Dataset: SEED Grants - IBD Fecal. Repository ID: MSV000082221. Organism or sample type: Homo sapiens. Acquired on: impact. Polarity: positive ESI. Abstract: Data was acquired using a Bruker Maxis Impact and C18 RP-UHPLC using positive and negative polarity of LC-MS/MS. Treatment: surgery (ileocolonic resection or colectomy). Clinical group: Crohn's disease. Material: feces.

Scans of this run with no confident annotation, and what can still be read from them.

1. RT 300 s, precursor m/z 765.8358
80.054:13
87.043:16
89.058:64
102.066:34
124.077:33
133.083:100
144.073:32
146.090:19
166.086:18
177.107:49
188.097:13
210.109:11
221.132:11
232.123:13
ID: Low-mass fragments fit 102.066 C3H8N3O+, 87.043 C4H7O2+. No confident formula. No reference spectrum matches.

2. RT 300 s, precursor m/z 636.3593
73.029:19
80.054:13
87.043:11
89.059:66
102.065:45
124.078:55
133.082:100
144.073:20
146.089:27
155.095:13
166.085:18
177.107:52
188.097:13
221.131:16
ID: Low-mass fragments fit 102.065 C3H8N3O+, 87.043 C4H7O2+, 73.029 C3H5O2+. No confident formula. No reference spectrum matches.

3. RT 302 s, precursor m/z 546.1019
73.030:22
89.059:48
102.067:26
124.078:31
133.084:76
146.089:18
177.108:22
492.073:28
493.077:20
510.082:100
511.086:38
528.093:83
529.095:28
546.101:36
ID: Mass differences fit H2O to 528.093, 2 H2O to 510.082, 3 H2O to 492.073. Low-mass fragments fit 89.059 C4H9O2+, 73.030 C3H5O2+. Commonly read as 89.059 (polyethylene glycol unit), though other structures fit. No confident formula. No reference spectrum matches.

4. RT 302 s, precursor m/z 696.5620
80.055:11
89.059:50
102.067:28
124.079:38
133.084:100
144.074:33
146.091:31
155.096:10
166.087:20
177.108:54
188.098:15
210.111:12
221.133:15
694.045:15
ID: Low-mass fragments fit 89.059 C4H9O2+. Commonly read as 89.059 (polyethylene glycol unit), though other structures fit. No confident formula. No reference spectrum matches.

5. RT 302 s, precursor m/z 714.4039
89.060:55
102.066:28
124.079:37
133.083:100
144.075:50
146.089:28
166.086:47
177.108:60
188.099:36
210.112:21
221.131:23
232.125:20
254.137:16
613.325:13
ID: Low-mass fragments fit 89.060 C4H9O2+. Commonly read as 89.060 (polyethylene glycol unit), though other structures fit. No confident formula. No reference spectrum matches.

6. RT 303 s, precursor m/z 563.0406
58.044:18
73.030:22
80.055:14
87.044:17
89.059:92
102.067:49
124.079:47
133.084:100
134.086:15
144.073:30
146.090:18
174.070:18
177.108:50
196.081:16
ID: Low-mass fragments fit 89.059 C4H9O2+, 87.044 C4H7O2+. Commonly read as 89.059 (polyethylene glycol unit), though other structures fit. No confident formula. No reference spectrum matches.

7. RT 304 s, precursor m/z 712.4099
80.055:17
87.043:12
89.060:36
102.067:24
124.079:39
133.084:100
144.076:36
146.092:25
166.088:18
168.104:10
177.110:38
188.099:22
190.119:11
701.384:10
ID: Low-mass fragments fit 168.104 C9H14NO2+, 146.092 C5H12N3O2+, 89.060 C4H9O2+. Commonly read as 89.060 (polyethylene glycol unit), though other structures fit. No confident formula. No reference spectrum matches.

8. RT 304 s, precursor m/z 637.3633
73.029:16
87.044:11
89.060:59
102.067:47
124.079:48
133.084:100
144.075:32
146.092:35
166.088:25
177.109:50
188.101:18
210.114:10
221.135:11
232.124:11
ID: Low-mass fragments fit 89.060 C4H9O2+, 87.044 C4H7O2+, 73.029 C3H5O2+. Commonly read as 89.060 (polyethylene glycol unit), though other structures fit. No confident formula. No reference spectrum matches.

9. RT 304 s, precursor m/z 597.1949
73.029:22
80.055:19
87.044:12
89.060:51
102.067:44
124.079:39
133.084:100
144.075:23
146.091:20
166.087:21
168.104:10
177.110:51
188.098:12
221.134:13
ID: Low-mass fragments fit 89.060 C4H9O2+, 87.044 C4H7O2+, 73.029 C3H5O2+. Commonly read as 89.060 (polyethylene glycol unit), though other structures fit. No confident formula. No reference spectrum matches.

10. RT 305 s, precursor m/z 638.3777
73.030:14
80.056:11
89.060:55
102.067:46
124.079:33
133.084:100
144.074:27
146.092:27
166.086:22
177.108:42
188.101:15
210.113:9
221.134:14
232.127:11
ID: Low-mass fragments fit 146.092 C5H12N3O2+, 89.060 C4H9O2+. Commonly read as 89.060 (polyethylene glycol unit), though other structures fit. No confident formula. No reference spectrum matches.

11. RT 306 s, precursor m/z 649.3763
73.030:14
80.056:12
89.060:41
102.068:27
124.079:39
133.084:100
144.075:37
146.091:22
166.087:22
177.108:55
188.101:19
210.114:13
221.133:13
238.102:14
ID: Low-mass fragments fit 89.060 C4H9O2+, 73.030 C3H5O2+. Commonly read as 89.060 (polyethylene glycol unit), though other structures fit. No confident formula. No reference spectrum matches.

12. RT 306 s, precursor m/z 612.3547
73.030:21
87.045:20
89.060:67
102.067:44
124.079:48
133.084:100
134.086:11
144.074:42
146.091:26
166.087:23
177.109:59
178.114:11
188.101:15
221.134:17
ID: Low-mass fragments fit 89.060 C4H9O2+, 87.045 C4H7O2+, 73.030 C3H5O2+. Commonly read as 89.060 (polyethylene glycol unit), though other structures fit. No confident formula. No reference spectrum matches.

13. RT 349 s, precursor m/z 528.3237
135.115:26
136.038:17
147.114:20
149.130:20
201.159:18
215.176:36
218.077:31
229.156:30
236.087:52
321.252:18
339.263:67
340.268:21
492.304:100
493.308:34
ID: Mass differences fit 2 H2O to 492.304. No confident formula. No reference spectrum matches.
